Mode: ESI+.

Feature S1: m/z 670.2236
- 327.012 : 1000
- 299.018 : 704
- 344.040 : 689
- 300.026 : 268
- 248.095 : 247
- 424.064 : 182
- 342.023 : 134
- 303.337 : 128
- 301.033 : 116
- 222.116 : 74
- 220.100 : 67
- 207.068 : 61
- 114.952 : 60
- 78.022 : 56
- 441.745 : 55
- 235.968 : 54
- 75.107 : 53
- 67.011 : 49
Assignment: [M+H]+ of C32H40BrN5O6; a weak lead is CC(C)CC1C(=O)N2CCCC2C2(O)OC(NC(=O)C3C=C4c5cccc6[nH]c(Br)c(c56)CC4[N+](C)([O-])C3)(C(C)C)C(=O)N12 or something close to it. Observed at 363 s.
Peaks: m/z 424.064 C18H21BrN2O5+•; m/z 344.040 C16H15BrN3O+; m/z 342.023 C16H13BrN3O+; m/z 327.012 C14H10BrN5+•; m/z 301.033 C13H7N3O6+•; m/z 299.018 C15H12BrN2+; m/z 248.095 C16H12N2O+•
Structure candidates for C32H40BrN5O6 [M+H]+, most likely first: CC(C)CC1C(=O)N2CCCC2C2(O)OC(NC(=O)C3(O)C=C4c5cccc6[nH]c(Br)c(c56)CC4N(C)C3)(C(C)C)C(=O)N12: 29%; CC(C)CC1C(=O)N2CCCC2C2(O)OC(NC(=O)C3C=C4c5cccc6[nH]c(Br)c(c56)CC4[N+](C)([O-])C3)(C(C)C)C(=O)N12: 7%; CCC(C)C1C(=O)N2CCCC2C2(O)OC(NC(=O)C3(O)C=C4c5cccc6[nH]c(Br)c(c56)CC4N(C)C3)(C(C)C)C(=O)N12 (in silico): 4%; not listed: 60%

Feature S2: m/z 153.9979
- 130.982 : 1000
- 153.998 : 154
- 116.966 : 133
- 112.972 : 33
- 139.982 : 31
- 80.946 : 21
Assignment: Likely inorganic or metal-containing ion. Observed at 363 s.

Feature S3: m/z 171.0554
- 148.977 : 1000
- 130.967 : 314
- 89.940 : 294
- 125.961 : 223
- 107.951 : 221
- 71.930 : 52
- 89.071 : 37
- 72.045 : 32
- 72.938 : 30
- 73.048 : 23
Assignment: Best ion formula, uncertain: C10H7N2O+. Possibly formed in the source. Some main peaks are unassigned, so the spectrum may be mixed. Observed at 364 s.

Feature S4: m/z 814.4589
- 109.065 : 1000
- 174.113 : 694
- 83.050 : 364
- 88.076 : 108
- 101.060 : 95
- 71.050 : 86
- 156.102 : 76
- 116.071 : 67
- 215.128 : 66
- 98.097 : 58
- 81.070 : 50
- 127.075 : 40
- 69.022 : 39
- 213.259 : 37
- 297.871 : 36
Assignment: Likely formula C41H67NO15 ([M+H]+, ion C41H68NO15+). Class: Carboxylic acids and derivatives. Observed at 364 s.
Peaks: m/z 215.128 C11H19O4+; m/z 174.113 C8H16NO3+; m/z 156.102 C8H14NO2+; m/z 116.071 C5H10NO2+; m/z 109.065 C7H9O+; m/z 101.060 C5H9O2+; m/z 98.097 C6H12N+; m/z 88.076 C4H10NO+; m/z 83.050 C5H7O+; m/z 81.070 C6H9+; m/z 71.050 C4H7O+
Structure candidates for C41H67NO15 [M+H]+, most likely first: Leucomycin V, 3-acetate 4B-butanoate, CCCC(=O)OC1C(C)OC(OC2C(C)OC(OC3C(CC=O)CC(C)C(O)C=CC=CCC(C)OC(=O)CC(OC(C)=O)C3OC)C(O)C2N(C)C)CC1(C)O: 19%; midecamycin, CCC(=O)OC1CC(=O)OC(C)CC=CC=CC(O)C(C)CC(CC=O)C(OC2OC(C)C(OC3CC(C)(O)C(OC(=O)CC)C(C)O3)C(N(C)C)C2O)C1OC: 13%; CCCC(=O)OC1C(C)OC(OC2C(C)OC(OC3C(CC=O)CC(C)C(OC(C)=O)C=CC=CCC(C)OC(=O)CC(O)C3OC)C(O)C2N(C)C)CC1(C)O: 7%; COC1C(OC(C)=O)CC(=O)OC(C)CC=CC=CC(O)C(C)CC(CC=O)C1OC1OC(C)C(OC2CC(C)(O)C(OC(=O)C(C)C)C(C)O2)C(N(C)C)C1O (in silico): 7%; CCCC(=O)OC1(C)CC(OC2C(C)OC(OC3C(CC=O)CC(C)C(O)C=CC=CCC(C)OC(=O)CC(OC(C)=O)C3OC)C(O)C2N(C)C)OC(C)C1O: 6%; not listed: 48%

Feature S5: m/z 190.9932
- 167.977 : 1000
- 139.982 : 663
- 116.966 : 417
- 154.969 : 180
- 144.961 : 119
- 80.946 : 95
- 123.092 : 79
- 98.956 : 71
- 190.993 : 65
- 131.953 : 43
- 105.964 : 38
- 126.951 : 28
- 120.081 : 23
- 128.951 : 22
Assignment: Likely inorganic or metal-containing ion. Observed at 364 s.

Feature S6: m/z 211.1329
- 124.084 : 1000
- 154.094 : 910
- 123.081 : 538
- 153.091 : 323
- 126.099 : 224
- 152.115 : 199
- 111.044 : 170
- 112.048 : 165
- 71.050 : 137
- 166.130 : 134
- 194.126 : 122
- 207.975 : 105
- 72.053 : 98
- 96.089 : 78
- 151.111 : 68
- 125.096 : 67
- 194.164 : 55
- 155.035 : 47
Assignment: Composition C12H19O3+; not identified further. A better scan would help confirm this. Some main peaks are unassigned, so the spectrum may be mixed. Observed at 365 s.

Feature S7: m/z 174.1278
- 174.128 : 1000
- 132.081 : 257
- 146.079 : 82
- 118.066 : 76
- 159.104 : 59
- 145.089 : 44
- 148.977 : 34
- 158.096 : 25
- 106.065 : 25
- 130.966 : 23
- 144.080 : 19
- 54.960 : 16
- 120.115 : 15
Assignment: [M+H]+ of C12H15N, probably 2,2,4-Trimethyl-1,2-dihydroquinoline, CC1=CC(C)(C)Nc2ccccc21. Observed at 366 s.
Peaks: m/z 174.128 C12H16N+ (precursor); m/z 159.104 C11H13N+•; m/z 158.096 C11H12N+ (CH4 lost); m/z 145.089 C10H11N+•; m/z 144.080 C10H10N+ (C2H6 lost); m/z 132.081 C9H10N+ (C3H6 lost); m/z 118.066 C8H8N+ (C4H8 lost); m/z 106.065 C7H8N+ (C5H8 lost)
Structure candidates for C12H15N [M+H]+, most likely first: 2,2,4-Trimethyl-1,2-dihydroquinoline, CC1=CC(C)(C)Nc2ccccc21: 89%; not listed: 11%

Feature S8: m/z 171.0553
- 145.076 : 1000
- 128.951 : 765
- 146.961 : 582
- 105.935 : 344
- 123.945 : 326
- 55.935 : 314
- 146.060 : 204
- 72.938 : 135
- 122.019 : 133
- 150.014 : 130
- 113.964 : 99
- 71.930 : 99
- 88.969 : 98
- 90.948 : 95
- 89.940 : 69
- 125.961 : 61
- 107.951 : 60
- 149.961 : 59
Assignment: Best ion formula, uncertain: C10H7N2O+. Possibly formed in the source. Some main peaks are unassigned, so the spectrum may be mixed. Observed at 366 s.

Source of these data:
Acquired on: Q Exactive HF
Preparation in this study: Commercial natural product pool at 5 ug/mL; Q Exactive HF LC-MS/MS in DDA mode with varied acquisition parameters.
Sample: method: DDA, isotope exclusion off; material: commercial natural products pool; dose: 5 ug/mL
Dataset: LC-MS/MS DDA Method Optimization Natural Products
Keywords: Natural compounds, Parameters, DDA
